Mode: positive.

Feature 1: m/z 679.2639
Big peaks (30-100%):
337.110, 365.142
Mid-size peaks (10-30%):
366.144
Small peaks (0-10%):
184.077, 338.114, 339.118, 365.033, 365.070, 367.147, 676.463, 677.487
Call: Candidate ion formulas, none certain: C33H43O15+ (87% of fragment height). RT = 8.2 min

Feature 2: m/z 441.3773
Big peaks (30-100%):
441.378 [precursor]
Mid-size peaks (10-30%):
438.350
Small peaks (0-10%):
95.086 [C7H11+], 107.086 [C8H11+], 109.103 [C8H13+], 121.103 [C9H13+], 123.118 [C9H15+], 133.103 [C10H13+], 135.118 [C10H15+], 137.135 [C10H17+], 147.119 [C11H15+], 149.099 [C10H13O+], 149.134 [C11H17+], 161.134 [C12H17+], 177.166 [C13H21+], 187.150 [C14H19+], 189.166 [C14H21+], 233.193 [C16H25O+], 235.173 [C15H23O2+], 287.242 [C20H31O+ (loss of C10H18O)], 423.367 [C30H47O+ (loss of H2O)], 439.359
Call: Ion formula probably C30H49O2+. A better scan would help confirm this. (p = 0.85). RT = 8.9 min.
Chance of each structure for C30H48O2 [M+H]+: 11-oxo-alpha-amyrin, CC1CCC2(C)CCC3(C)C(=CC(=O)C4C5(C)CCC(O)C(C)(C)C5CCC43C)C2C1C (0.12); 11-oxo-beta-amyrin, CC1(C)CCC2(C)CCC3(C)C(=CC(=O)C4C5(C)CCC(O)C(C)(C)C5CCC43C)C2C1 (0.10); something else (0.78)

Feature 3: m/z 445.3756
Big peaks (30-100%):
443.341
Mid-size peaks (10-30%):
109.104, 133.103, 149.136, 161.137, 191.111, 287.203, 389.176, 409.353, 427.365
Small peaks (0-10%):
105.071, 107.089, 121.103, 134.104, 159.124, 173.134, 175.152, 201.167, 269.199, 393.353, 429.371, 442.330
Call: Losses from the precursor: H2O to 427.365, 2 H2O to 409.353. By mass alone: 121.103 C9H13+. RT = 8.3 min

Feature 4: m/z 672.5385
Big peaks (30-100%):
89.061, 133.089, 177.114, 672.536
Mid-size peaks (10-30%):
111.119 [C8H15+], 163.080, 197.230 [C14H29+], 285.285, 365.146, 655.509, 669.461, 670.437
Small peaks (0-10%):
85.102 [C6H13+], 134.090, 149.063, 221.145, 233.089, 329.309 [C20H41O3+], 459.294 [C24H43O8+], 460.292 [C23H42NO8+], 656.523, 669.388
Call: Ion formula probably C38H74NO8+. A better scan would help confirm this. (p = 0.72). RT = 8.0 min

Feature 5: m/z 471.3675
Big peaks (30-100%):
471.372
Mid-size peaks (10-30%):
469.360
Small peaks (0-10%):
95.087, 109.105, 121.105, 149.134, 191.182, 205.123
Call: Ion formula probably C27H51O6+. RT = 8.5 min

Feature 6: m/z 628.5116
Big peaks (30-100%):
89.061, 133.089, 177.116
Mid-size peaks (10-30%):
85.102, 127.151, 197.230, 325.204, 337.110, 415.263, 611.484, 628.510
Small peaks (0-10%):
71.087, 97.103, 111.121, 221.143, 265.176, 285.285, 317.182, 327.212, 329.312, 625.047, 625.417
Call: Losses from the precursor: NH3 to 611.484. By mass alone: 97.103 C7H13+, 89.061 C4H9O2+, 85.102 C6H13+, 71.087 C5H11+. Often a marker: 89.061 (polyethylene glycol unit); isomers are possible. RT = 7.8 min

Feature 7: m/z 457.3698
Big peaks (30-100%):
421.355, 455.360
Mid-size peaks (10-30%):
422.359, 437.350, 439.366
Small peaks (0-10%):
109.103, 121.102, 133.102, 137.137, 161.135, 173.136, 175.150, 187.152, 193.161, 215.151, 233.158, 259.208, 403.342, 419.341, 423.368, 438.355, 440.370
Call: Candidate ion formulas, none certain: C27H53O3S+ (94% of fragment height). RT = 8.1 min

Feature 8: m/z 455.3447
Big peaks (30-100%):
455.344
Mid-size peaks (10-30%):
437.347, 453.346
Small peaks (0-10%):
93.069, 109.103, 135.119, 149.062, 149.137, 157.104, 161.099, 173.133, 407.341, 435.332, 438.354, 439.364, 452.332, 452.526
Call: Losses from the precursor: CH4S to 407.341. By mass alone: 135.119 C10H15+, 109.103 C8H13+. RT = 8.4 min

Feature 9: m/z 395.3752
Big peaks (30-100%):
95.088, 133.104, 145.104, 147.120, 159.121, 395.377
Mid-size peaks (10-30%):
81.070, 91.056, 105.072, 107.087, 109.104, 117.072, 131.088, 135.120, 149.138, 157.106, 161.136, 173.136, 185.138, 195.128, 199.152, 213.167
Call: By mass alone: 135.120 C10H15+, 107.087 C8H11+, 95.088 C7H11+. RT = 7.8 min

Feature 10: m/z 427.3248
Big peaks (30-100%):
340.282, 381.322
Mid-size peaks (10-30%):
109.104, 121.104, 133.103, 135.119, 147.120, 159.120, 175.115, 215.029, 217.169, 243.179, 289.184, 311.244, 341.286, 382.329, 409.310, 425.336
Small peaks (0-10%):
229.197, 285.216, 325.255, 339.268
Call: Losses from the precursor: CH2O2 to 381.322. By mass alone: 135.119 C10H15+. Candidate ion formulas, none certain: C25H47O3S+ (73% of fragment height). RT = 8.1 min

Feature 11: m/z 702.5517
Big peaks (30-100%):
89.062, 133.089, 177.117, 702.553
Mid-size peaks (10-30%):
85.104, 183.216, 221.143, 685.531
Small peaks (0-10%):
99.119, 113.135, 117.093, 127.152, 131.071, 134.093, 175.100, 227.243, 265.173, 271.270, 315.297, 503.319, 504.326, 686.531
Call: Losses from the precursor: NH3 to 685.531. By mass alone: 113.135 C8H17+, 99.119 C7H15+, 89.062 C4H9O2+, 85.104 C6H13+. Often a marker: 89.062 (polyethylene glycol unit); isomers are possible. Candidate ion formulas, none certain: C39H76NO9+ (81% of fragment height). RT = 7.6 min

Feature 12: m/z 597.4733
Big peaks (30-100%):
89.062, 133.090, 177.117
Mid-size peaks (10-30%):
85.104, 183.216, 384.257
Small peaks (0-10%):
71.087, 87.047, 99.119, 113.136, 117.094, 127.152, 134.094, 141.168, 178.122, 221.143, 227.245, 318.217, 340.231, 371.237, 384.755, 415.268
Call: By mass alone: 99.119 C7H15+, 85.104 C6H13+, 71.087 C5H11+. RT = 7.5 min

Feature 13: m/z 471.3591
Big peaks (30-100%):
383.338, 425.352 [C28H45N2O+ (loss of CH2O2)], 453.346 [C29H45N2O2+ (loss of H2O)], 454.347
Mid-size peaks (10-30%):
187.116, 367.304 [C26H39O+ (loss of C3H8N2O2)], 384.340, 426.359, 469.360
Small peaks (0-10%):
95.089, 109.103 [C8H13+], 135.087, 177.133, 191.188, 203.187, 229.164, 405.319, 407.340, 413.329, 435.338 [C29H43N2O+ (loss of 2 H2O)], 455.347, 469.321
Call: Ion formula probably C29H47N2O3+. A better scan would help confirm this. (p = 0.89). RT = 7.9 min

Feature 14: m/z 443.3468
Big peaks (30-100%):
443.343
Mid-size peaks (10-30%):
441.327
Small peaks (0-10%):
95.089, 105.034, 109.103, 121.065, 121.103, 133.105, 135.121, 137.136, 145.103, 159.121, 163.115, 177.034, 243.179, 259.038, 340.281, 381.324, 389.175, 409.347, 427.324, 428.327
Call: By mass alone: 121.103 C9H13+, 109.103 C8H13+. RT = 8.1 min

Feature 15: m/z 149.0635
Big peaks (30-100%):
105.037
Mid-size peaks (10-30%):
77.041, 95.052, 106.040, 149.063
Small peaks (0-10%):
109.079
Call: Candidate ion formulas, none certain: C6H13O2S+ (54% of fragment height). RT = 7.6 min

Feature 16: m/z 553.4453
Big peaks (30-100%):
89.062, 133.090, 177.117
Mid-size peaks (10-30%):
85.103 [C6H13+], 183.214, 340.228
Small peaks (0-10%):
71.087 [C5H11+], 90.066, 99.120, 111.121, 113.135 [C8H17+], 117.094, 127.151, 134.093, 178.122, 221.144, 283.182, 296.200, 318.215, 327.210, 340.730, 371.239 [C15H35N2O8+ (loss of C13H26)]
Call: Ion formula probably C28H61N2O8+. Another ion of the same compound would help confirm this. (p = 0.88). RT = 7.5 min

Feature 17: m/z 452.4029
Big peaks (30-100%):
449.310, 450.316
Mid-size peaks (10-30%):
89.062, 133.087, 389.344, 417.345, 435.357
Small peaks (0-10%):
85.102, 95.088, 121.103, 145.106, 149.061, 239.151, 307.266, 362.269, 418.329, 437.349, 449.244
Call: By mass alone: 121.103 C9H13+, 95.088 C7H11+, 89.062 C4H9O2+, 85.102 C6H13+. Often a marker: 89.062 (polyethylene glycol unit); isomers are possible. RT = 8.1 min

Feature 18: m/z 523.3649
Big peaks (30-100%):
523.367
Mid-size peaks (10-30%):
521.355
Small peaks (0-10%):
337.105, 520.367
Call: Ion formula probably C28H52NaO7+. A better scan would help confirm this. RT = 8.6 min

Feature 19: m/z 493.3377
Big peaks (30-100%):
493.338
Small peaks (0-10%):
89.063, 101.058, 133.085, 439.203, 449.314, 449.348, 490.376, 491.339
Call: Ion formula probably C29H46N2NaO3+. Another ion of the same compound would help confirm this. RT = 8.0 min

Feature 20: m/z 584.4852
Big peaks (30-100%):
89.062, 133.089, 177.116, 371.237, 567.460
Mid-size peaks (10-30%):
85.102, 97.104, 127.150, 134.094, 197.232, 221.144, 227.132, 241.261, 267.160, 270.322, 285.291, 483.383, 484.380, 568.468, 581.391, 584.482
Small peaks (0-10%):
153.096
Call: Losses from the precursor: NH3 to 567.460. By mass alone: 127.150 C9H19+, 89.062 C4H9O2+, 85.102 C6H13+. Often a marker: 89.062 (polyethylene glycol unit); isomers are possible. RT = 7.8 min

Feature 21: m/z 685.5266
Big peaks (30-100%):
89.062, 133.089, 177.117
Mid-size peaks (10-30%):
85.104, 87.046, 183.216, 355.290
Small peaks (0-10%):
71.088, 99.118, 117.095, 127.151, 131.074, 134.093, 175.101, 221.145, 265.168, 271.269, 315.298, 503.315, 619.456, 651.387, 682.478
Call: By mass alone: 99.118 C7H15+, 89.062 C4H9O2+, 87.046 C4H7O2+, 85.104 C6H13+. Often a marker: 89.062 (polyethylene glycol unit); isomers are possible. RT = 7.6 min

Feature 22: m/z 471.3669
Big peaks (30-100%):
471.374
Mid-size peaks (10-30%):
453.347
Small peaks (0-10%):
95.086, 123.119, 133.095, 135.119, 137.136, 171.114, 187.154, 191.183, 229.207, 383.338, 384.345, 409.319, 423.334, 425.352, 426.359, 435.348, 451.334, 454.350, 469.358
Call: By mass alone: 135.119 C10H15+, 123.119 C9H15+. RT = 7.9 min

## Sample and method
Sample origin: Homo sapiens
Mass spectrometer: maXis
Study design: Untargeted metabolomics of late preterm infants sampled at three body sites: skin, oral cavity and stool. The design compares the metabolite profiles of the body sites, with solvent and swab blanks and standard mixes as controls.
Preparation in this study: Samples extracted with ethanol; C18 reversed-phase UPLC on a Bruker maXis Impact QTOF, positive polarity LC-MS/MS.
Clinical group: healthy late preterm infant
Method: C18 RP-UPLC maXis Impact positive mode
Material: oral cavity swab
Tags: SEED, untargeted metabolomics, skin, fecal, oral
